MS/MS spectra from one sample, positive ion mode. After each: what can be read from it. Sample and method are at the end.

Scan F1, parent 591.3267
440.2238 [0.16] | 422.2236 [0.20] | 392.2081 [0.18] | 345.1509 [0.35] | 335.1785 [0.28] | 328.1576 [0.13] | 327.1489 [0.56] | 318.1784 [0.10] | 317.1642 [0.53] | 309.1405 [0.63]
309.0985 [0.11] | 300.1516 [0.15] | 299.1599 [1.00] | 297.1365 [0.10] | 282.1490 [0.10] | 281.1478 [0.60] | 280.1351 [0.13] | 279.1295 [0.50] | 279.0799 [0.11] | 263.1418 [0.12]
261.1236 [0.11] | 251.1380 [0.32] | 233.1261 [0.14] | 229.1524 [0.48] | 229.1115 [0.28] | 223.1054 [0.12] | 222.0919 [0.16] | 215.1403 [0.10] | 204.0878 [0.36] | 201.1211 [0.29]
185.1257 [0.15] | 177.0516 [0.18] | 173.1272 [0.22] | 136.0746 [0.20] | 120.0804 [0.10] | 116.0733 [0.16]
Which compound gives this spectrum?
Ion formula probably C26H47N4O11+. This scan alone may not settle the call. (p = 0.72). Elutes at 3.5 min.
Peak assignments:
  345.1509 C11H25N2O10+
  335.1785 C14H27N2O7+
  327.1489 C10H23N4O8+
  309.1405 C10H21N4O7+
  299.1599 C14H23N2O5+
  297.1365 C21H17N2+
  281.1478 C14H21N2O4+
  279.1295 C9H19N4O6+
  263.1418 C19H19O+
  261.1236 C14H17N2O3+
  251.1380 C13H19N2O3+
  229.1524 C11H21N2O3+
  222.0919 C15H12NO+
  215.1403 C13H17N3+•
  204.0878 C8H14NO5+
  177.0516 C5H9N2O5+
  173.1272 C8H17N2O2+
  136.0746 C8H10NO+

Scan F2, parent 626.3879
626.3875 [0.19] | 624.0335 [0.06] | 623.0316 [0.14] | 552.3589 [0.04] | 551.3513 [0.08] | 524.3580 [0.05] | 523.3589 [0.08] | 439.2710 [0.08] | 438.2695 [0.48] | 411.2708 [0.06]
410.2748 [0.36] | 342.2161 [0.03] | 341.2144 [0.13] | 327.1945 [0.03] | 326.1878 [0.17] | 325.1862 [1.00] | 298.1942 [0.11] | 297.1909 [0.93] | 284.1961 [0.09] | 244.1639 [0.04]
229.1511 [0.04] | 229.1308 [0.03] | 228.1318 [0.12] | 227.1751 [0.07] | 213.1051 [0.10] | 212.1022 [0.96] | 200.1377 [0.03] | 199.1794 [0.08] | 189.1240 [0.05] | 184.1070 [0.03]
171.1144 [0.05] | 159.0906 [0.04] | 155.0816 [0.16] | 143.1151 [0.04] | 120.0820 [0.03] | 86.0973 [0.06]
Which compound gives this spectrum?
Tentatively CCC(C)C(NC(=O)CNC(=O)C(CC(C)C)NC(=O)C1CCCN1)C(=O)NC(C(=O)NCC(=O)NCC(=O)O)C(C)CC or a related isomer (C29H51N7O8, [M+H]+). Class: Polypeptides. (p = 0.51). Elutes at 3.9 min.
Peak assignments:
  626.3875 C29H52N7O8+ (precursor)
  551.3513 C27H47N6O6+ loss of C2H5NO2
  524.3580 C25H46N7O5+ loss of C4H6O3
  523.3589 C26H47N6O5+ loss of C3H5NO3
  284.1961 C14H26N3O3+
  244.1639 C11H22N3O3+
  228.1318 C8H16N6O2+•
  227.1751 C12H23N2O2+
  212.1022 C9H14N3O3+
  199.1794 C11H23N2O+
  189.1240 C8H17N2O3+
  159.0906 C10H11N2+
  155.0816 C7H11N2O2+
  86.0973 C5H12N+

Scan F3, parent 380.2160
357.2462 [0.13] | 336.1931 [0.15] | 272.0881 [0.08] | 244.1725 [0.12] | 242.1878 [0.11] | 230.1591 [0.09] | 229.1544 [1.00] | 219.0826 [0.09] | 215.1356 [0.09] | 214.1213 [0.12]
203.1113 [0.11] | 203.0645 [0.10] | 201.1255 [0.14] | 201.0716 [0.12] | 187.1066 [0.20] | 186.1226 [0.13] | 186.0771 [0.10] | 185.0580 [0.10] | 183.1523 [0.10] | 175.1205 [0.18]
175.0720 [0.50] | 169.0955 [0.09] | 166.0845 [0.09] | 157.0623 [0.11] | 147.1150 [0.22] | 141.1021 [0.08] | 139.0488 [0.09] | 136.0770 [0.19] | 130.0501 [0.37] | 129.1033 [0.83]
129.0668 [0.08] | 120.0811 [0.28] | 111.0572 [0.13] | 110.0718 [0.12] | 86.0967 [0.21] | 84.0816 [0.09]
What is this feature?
Fragments with one fitting formula: 130.0501 C5H8NO3+, 86.0967 C5H12N+, 84.0816 C5H10N+. Elutes at 3.3 min.

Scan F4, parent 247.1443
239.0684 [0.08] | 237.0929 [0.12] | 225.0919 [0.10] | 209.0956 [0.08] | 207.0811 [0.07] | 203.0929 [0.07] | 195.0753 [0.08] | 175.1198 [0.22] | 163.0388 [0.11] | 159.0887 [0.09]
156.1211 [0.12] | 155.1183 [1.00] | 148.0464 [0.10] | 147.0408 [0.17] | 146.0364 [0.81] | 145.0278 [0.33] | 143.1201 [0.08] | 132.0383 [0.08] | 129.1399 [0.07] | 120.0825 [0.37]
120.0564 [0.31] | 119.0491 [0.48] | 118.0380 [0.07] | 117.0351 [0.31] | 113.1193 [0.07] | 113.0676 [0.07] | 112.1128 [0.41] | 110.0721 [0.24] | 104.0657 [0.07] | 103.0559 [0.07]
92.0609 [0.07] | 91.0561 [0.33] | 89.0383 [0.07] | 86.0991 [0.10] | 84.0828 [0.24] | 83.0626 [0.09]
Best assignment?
Candidate ion formulas, none certain: C14H19N2O2+ (47% of fragment height). Assuming C14H19N2O2+: fragment formulas: 155.1183 C8H15N2O+, 145.0278 C9H5O2+, 119.0491 C8H7O+, 112.1128 C7H14N+, 89.0383 C7H5+. Elutes at 3.4 min.

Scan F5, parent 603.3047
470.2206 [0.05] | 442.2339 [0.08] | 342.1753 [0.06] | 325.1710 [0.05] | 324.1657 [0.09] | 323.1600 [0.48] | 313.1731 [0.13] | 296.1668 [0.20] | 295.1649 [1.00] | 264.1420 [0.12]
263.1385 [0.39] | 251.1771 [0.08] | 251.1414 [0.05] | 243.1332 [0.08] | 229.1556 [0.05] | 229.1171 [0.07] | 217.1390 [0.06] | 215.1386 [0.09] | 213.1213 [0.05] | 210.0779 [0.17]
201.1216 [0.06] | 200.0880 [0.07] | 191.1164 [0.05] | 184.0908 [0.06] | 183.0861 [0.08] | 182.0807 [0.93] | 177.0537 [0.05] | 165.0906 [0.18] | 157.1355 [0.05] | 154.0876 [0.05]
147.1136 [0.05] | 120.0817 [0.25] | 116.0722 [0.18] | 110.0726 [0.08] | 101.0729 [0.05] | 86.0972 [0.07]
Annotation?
C30H43N4O9+; most likely C30H42N4O9 as [M+H]+. No structure assigned. (p = 0.87). Elutes at 4.1 min.
Peak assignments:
  342.1753 C13H28NO9+
  323.1600 C16H23N2O5+
  295.1649 C15H23N2O4+
  263.1385 C14H19N2O3+
  251.1771 C19H23+
  251.1414 C18H19O+
  243.1332 C11H19N2O4+
  229.1556 C11H21N2O3+
  229.1171 C10H17N2O4+
  215.1386 C10H19N2O3+
  213.1213 C10H17N2O3+
  210.0779 C13H10N2O+•
  201.1216 C9H17N2O3+
  200.0880 C4H14N3O6+
  191.1164 C11H15N2O+
  182.0807 C9H12NO3+
  177.0537 C10H9O3+
  165.0906 C10H13O2+
  147.1136 C6H15N2O2+
  86.0972 C5H12N+

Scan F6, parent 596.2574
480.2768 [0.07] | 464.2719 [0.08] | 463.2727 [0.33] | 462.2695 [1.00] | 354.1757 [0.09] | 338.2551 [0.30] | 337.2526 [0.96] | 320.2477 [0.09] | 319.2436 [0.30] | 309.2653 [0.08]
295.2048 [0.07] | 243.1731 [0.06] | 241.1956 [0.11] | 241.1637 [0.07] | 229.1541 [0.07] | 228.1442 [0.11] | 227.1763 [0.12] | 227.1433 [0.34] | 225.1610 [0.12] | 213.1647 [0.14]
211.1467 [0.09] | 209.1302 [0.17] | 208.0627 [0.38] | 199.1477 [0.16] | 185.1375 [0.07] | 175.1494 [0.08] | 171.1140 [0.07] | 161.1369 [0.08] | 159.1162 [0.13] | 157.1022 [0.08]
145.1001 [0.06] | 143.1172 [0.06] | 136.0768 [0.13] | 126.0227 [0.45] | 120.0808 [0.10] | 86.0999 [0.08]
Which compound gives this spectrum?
Tentatively 3-Sulfocholyltaurine, CC(CCC(=O)NCCS(=O)(=O)O)C1CCC2C3C(O)CC4CC(OS(=O)(=O)O)CCC4(C)C3CC(O)C12C or a related isomer (C26H45NO10S2, [M+H]+). (p = 0.52). Elutes at 4.2 min.
Possible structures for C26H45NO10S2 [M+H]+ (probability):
  3-Sulfocholyltaurine, CC(CCC(=O)NCCS(=O)(=O)O)C1CCC2C3C(O)CC4CC(OS(=O)(=O)O)CCC4(C)C3CC(O)C12C, p=40%
  CC(CCC(=O)NCCS(=O)(=O)O)C1CCC2C3C(OS(=O)(=O)O)CC4CC(O)CCC4(C)C3CC(O)C12C, p=13%
  CC(CCC(=O)NCCS(=O)(=O)O)C1CCC2C3C(OS(=O)(=O)O)C(O)C4CC(O)CCC4(C)C3CCC12C, p=6%
  none of these, p=41%
Peak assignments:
  295.2048 C21H27O+
  243.1731 C17H23O+
  241.1956 C18H25+
  227.1433 C16H19O+
  213.1647 C16H21+
  211.1467 C16H19+
  208.0627 C7H14NO4S+
  199.1477 C15H19+
  159.1162 C12H15+
  145.1001 C11H13+
  126.0227 C2H8NO3S+

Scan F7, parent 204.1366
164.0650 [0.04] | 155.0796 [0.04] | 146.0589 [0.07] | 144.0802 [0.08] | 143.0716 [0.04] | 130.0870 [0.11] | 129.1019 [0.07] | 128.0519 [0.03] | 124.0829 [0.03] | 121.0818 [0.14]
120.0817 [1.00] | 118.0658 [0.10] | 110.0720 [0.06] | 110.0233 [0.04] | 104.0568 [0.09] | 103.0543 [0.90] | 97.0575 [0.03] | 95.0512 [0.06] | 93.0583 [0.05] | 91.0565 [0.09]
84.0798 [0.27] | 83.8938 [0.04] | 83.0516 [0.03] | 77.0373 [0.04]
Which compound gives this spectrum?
Candidate ion formulas, none certain: C13H18NO+ (62% of fragment height). Fragments with one fitting formula: 144.0802 C10H10N+, 130.0870 C6H12NO2+, 103.0543 C8H7+, 84.0798 C5H10N+. Elutes at 2.8 min.

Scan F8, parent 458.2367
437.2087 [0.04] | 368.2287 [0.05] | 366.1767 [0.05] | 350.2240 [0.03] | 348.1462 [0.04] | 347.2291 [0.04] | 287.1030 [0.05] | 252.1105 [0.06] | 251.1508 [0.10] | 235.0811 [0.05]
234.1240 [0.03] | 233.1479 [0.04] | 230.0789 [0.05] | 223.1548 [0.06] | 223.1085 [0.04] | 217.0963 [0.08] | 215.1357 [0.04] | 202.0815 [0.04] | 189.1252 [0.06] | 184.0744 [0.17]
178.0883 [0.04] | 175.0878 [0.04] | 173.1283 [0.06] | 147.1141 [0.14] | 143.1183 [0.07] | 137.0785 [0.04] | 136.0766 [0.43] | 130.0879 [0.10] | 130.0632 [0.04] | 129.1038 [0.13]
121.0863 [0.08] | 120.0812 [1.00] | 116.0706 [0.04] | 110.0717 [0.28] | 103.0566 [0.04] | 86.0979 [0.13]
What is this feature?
Fragments with one fitting formula: 143.1183 C7H15N2O+, 136.0766 C8H10NO+. Elutes at 3.9 min.

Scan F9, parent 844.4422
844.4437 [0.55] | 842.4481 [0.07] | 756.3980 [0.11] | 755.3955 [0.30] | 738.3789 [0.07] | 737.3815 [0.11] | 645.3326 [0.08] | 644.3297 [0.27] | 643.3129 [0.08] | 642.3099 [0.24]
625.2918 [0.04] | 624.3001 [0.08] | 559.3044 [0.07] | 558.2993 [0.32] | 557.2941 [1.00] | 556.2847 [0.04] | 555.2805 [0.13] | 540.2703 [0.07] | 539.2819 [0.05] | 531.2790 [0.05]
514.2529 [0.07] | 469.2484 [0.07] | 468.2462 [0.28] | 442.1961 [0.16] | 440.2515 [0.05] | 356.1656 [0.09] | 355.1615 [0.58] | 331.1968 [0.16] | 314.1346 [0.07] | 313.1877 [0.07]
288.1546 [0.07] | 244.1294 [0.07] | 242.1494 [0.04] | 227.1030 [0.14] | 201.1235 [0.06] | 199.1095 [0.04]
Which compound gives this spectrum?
Ion formula probably C36H62N9O14+. (p = 0.69). Elutes at 3.5 min.
Peak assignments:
  844.4437 C36H62N9O14+ (precursor)
  755.3955 C33H55N8O12+ loss of C3H7NO2
  738.3789 C32H52N9O11+ loss of C4H10O3
  737.3815 C33H53N8O11+ loss of C3H9NO3
  201.1235 C9H17N2O3+

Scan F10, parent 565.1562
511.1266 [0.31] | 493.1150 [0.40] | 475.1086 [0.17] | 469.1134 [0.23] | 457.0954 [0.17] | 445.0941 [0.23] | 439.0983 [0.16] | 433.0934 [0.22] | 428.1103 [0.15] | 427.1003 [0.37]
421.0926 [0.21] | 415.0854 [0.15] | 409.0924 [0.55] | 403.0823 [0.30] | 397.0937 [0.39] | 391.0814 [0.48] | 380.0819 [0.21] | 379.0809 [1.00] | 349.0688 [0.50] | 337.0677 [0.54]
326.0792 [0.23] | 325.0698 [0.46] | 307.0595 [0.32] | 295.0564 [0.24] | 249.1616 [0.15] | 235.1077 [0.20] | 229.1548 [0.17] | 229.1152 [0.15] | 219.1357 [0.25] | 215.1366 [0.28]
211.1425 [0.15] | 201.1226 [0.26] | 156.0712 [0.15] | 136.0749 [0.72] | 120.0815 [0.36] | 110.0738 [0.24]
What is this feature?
Mass differences fit 3 H2O to 511.1266. Elutes at 3.4 min.

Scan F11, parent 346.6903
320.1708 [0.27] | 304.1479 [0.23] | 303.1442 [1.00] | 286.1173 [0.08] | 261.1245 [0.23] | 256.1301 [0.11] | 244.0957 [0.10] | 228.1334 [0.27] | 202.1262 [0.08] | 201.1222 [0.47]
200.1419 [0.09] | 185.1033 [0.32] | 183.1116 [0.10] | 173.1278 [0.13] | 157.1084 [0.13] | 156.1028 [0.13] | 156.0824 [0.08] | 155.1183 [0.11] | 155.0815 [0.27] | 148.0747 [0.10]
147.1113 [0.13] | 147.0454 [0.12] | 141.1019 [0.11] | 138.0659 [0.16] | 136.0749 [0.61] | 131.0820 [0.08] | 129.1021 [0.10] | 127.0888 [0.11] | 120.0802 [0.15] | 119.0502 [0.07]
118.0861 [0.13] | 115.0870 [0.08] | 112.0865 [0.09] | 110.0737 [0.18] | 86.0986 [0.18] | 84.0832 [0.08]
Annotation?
Fragments with one fitting formula: 118.0861 C5H12NO2+, 115.0870 C5H11N2O+. Elutes at 2.9 min.

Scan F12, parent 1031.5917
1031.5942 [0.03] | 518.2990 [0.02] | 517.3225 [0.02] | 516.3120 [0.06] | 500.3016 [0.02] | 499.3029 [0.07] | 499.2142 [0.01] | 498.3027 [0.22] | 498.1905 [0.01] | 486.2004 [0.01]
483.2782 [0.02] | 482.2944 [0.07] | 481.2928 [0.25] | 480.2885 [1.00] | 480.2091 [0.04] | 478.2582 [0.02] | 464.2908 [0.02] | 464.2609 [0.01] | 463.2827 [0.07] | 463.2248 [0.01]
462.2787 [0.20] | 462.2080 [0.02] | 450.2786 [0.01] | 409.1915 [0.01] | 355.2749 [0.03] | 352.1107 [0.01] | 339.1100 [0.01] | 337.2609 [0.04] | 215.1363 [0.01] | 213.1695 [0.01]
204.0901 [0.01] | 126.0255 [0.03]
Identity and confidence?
Ion formula probably C52H91N2O14S2+. (p = 0.76). Elutes at 4.2 min.

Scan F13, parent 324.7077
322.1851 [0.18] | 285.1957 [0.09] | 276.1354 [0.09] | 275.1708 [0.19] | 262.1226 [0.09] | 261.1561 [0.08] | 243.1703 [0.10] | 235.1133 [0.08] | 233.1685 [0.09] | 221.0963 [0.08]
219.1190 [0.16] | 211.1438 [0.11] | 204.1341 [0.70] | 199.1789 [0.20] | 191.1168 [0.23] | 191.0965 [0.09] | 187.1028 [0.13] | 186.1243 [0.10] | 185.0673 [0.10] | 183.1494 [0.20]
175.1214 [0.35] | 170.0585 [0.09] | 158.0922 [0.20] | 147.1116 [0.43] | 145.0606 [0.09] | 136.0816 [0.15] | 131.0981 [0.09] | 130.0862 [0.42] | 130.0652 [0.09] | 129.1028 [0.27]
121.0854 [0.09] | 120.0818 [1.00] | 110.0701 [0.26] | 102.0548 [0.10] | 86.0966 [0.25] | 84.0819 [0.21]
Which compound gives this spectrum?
Fragments with one fitting formula: 102.0548 C4H8NO2+, 86.0966 C5H12N+. Elutes at 3.5 min.

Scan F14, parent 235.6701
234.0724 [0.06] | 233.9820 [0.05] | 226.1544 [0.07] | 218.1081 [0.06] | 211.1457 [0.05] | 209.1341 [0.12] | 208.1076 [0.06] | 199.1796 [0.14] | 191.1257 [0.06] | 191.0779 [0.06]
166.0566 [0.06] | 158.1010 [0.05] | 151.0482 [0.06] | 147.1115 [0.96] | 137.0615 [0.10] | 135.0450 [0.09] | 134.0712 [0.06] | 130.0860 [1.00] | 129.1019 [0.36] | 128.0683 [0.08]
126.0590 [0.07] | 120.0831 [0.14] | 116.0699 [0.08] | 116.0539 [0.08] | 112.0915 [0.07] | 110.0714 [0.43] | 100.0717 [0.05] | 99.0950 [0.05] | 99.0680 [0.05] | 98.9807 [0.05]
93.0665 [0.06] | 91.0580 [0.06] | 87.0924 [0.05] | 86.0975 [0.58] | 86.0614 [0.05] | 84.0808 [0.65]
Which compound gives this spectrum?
No confident match or formula. Elutes at 2.8 min.

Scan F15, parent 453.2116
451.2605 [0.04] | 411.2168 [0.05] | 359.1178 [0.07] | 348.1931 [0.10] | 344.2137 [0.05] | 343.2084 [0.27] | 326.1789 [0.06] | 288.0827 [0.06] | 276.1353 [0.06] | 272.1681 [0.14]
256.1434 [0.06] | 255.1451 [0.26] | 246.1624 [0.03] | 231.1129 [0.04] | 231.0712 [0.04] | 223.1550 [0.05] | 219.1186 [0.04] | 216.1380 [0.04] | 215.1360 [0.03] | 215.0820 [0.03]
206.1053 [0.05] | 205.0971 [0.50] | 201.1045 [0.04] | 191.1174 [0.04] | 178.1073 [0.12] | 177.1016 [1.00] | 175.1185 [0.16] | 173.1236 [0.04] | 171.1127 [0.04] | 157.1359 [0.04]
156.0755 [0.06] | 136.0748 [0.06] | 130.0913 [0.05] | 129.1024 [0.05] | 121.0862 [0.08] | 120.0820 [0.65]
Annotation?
Ion formula probably C24H29N4O5+. This scan alone may not settle the call. (p = 0.86). Elutes at 2.9 min.
Peak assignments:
  256.1434 C15H18N3O+ loss of C9H11NO4
  255.1451 C11H19N4O3+ loss of C13H10O2
  231.0712 C7H11N4O5+
  205.0971 C11H13N2O2+
  177.1016 C10H13N2O+
  175.1185 C6H15N4O2+
  156.0755 C6H10N3O2+
  136.0748 C8H10NO+
  129.1024 C6H13N2O+

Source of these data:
Organism or sample type: Mus musculus
Mass spectrometer: maXis
Background: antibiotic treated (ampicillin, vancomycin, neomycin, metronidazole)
Material: caecum
Treatment: gavage of Taurocholic acid
Health: healthy
Extract: methanol-water (7:3)
Method: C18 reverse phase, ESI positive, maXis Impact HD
Project: Antibiotic Mice All Tissue
